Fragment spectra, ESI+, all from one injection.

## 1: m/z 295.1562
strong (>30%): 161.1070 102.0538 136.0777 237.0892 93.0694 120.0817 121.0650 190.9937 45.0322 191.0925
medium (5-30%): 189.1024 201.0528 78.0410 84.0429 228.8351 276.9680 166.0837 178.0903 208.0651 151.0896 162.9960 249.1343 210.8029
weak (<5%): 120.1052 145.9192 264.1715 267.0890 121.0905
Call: Low-mass fragments fit 161.1070 C10H13N2+, 120.0817 C8H10N+, 93.0694 C7H9+, 45.0322 C2H5O+. Formula: undetermined. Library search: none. RT 270 s.

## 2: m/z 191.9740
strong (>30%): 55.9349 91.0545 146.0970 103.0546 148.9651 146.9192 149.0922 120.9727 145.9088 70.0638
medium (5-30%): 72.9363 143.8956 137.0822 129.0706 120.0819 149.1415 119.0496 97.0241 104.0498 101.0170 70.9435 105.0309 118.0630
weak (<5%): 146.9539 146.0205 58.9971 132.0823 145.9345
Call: Formula: undetermined. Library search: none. RT 273 s.

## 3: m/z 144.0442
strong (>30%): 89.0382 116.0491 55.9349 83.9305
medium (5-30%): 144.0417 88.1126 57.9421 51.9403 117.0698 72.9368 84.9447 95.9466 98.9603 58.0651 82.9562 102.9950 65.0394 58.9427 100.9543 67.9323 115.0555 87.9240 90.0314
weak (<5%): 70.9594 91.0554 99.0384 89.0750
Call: Ion formula probably C9H6NO+. The call may need more than this one scan. (p = 0.81). RT 273 s.
Peaks: 89.0382: C7H5+ (C2HNO lost); 116.0491: C8H6N+ (CO lost)

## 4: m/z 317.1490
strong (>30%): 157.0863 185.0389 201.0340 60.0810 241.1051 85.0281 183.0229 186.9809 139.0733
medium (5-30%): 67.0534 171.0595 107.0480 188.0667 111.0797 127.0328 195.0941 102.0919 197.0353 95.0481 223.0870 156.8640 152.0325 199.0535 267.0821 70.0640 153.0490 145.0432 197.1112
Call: Low-mass fragments fit 157.0863 C8H13O3+, 102.0919 C5H12NO+, 85.0281 C4H5O2+, 70.0640 C4H8N+, 60.0810 C3H10N+. Formula: undetermined. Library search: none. RT 275 s.

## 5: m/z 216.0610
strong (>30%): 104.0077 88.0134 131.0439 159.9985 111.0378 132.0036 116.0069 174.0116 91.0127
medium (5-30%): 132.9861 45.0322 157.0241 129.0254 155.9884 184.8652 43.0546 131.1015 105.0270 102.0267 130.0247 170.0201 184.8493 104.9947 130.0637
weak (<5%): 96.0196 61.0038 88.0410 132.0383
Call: Losses from the precursor: C4H8 to 159.9985. Formula: undetermined. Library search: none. RT 275 s.

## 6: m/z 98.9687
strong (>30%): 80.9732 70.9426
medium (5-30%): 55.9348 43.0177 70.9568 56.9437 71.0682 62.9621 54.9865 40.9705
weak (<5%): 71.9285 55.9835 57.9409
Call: Likely inorganic or metal-containing ion. (p = 0.80). RT 277 s.

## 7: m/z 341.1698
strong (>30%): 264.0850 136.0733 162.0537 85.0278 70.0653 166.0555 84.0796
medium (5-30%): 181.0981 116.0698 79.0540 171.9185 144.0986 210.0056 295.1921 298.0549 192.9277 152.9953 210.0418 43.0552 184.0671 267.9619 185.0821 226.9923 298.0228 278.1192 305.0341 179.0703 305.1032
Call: Low-mass fragments fit 116.0698 C5H10NO2+, 85.0278 C4H5O2+, 84.0796 C5H10N+, 79.0540 C6H7+, 70.0653 C4H8N+, 43.0552 C3H7+. Candidate ion formulas, none certain: C16H25N2O6+, score 0.09. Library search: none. RT 277 s.

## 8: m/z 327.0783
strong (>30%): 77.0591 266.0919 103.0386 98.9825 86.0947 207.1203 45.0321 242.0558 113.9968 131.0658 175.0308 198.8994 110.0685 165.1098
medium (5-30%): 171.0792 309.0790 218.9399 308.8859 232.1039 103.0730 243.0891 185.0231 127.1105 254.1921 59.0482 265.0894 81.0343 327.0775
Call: Low-mass fragments fit 103.0386 C4H7O3+, 81.0343 C5H5O+, 77.0591 C3H9O2+, 59.0482 C3H7O+. Formula: undetermined. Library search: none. RT 279 s.

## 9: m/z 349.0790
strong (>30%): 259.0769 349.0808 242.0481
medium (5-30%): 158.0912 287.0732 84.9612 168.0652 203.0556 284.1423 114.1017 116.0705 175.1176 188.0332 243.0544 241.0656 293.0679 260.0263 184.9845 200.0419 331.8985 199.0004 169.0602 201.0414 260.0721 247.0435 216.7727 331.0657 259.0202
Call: Low-mass fragments fit 169.0602 C7H9N2O3+, 116.0705 C5H10NO2+, 114.1017 C5H12N3+. Formula: undetermined. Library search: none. RT 280 s.

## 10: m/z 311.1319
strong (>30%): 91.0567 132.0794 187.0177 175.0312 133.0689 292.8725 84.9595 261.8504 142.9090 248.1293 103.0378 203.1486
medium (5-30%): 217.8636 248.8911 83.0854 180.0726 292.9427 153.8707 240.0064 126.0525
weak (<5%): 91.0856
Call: Low-mass fragments fit 103.0378 C4H7O3+, 83.0854 C6H11+. Formula: undetermined. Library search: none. RT 281 s.

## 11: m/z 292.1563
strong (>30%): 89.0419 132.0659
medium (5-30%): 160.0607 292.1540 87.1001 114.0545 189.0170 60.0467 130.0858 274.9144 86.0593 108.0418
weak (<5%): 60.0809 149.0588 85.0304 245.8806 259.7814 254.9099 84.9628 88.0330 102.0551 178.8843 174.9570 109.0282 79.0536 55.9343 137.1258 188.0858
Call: Low-mass fragments fit 132.0659 C5H10NO3+, 114.0545 C5H8NO2+, 86.0593 C4H8NO+. Candidate ion formulas, none certain: C13H26NO4S+, score 0.27. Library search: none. RT 281 s.

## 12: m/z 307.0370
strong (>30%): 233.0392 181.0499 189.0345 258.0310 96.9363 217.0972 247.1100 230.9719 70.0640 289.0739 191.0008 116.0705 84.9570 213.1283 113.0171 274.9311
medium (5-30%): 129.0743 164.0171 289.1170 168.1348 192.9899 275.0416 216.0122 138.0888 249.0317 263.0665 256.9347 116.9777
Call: Low-mass fragments fit 70.0640 C4H8N+. Formula: undetermined. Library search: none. RT 282 s.

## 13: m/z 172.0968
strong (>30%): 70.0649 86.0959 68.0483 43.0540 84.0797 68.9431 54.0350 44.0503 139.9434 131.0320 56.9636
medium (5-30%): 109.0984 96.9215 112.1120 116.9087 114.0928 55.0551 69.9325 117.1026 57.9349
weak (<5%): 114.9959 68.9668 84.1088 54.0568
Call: C8H14NO3+; most likely C8H13NO3 as [M+H]+. No structure assigned. (p = 0.87). RT 283 s.
Peaks: 43.0540: C3H7+; 44.0503: C2H6N+; 54.0350: C3H4N+; 55.0551: C4H7+; 68.0483: C4H6N+; 70.0649: C4H8N+; 84.0797: C5H10N+ (C3H4O3 lost); 86.0959: C5H12N+ (C3H2O3 lost)

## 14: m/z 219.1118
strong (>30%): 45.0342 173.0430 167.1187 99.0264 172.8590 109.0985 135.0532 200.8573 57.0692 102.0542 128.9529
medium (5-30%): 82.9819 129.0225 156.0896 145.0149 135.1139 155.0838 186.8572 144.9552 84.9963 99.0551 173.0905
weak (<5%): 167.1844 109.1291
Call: Low-mass fragments fit 167.1187 C9H15N2O+, 99.0551 C4H7N2O+, 57.0692 C4H9+, 45.0342 C2H5O+. Formula: undetermined. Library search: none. RT 283 s.

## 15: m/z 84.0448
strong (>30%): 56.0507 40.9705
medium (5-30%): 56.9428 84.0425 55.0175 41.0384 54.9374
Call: Losses from the precursor: CO to 56.0507. Low-mass fragments fit 55.0175 C3H3O+, 41.0384 C3H5+. Formula: undetermined. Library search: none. RT 284 s.

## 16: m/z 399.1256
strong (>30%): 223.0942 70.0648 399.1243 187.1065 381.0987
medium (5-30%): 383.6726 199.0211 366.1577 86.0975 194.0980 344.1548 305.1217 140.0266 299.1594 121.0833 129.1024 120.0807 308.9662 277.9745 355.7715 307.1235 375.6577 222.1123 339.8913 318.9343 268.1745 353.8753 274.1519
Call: Losses from the precursor: C6H8O6 to 223.0942. Low-mass fragments fit 120.0807 C8H10N+, 86.0975 C5H12N+, 70.0648 C4H8N+. Formula: undetermined. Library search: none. RT 285 s.

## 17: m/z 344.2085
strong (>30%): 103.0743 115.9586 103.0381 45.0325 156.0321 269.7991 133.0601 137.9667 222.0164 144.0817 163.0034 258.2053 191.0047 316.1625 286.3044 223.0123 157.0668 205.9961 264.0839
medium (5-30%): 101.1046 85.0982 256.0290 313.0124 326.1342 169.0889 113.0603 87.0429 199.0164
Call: Low-mass fragments fit 144.0817 C10H10N+, 113.0603 C6H9O2+, 103.0381 C4H7O3+, 87.0429 C4H7O2+, 45.0325 C2H5O+. Formula: undetermined. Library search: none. RT 286 s.

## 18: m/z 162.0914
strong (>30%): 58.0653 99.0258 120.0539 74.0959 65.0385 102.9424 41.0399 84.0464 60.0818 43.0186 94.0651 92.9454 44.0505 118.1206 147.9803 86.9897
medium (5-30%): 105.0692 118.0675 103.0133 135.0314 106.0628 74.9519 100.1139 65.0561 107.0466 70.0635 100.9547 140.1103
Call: C10H12NO+; most likely C10H11NO as [M+H]+. No structure assigned. RT 287 s.

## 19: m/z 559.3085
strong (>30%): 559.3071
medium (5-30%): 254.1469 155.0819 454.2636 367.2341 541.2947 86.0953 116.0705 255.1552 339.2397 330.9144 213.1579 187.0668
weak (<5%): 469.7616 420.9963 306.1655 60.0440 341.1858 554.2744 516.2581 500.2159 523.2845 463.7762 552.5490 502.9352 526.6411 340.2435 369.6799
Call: Ion formula probably C24H43N6O9+. (p = 0.57). RT 287 s.
Peaks: 60.0440: C2H6NO+; 86.0953: C5H12N+; 116.0705: C5H10NO2+; 155.0819: C7H11N2O2+; 306.1655: C12H24N3O6+; 454.2636: C21H36N5O6+; 523.2845: C24H39N6O7+ (2 H2O lost); 541.2947: C24H41N6O8+ (H2O lost); 559.3071: C24H43N6O9+ (precursor)

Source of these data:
Species: Homo sapiens
Acquired on: 6545 Q-TOF LC/MS
Run details: dose: 5 uL injection; method: reversed-phase LC
Dataset: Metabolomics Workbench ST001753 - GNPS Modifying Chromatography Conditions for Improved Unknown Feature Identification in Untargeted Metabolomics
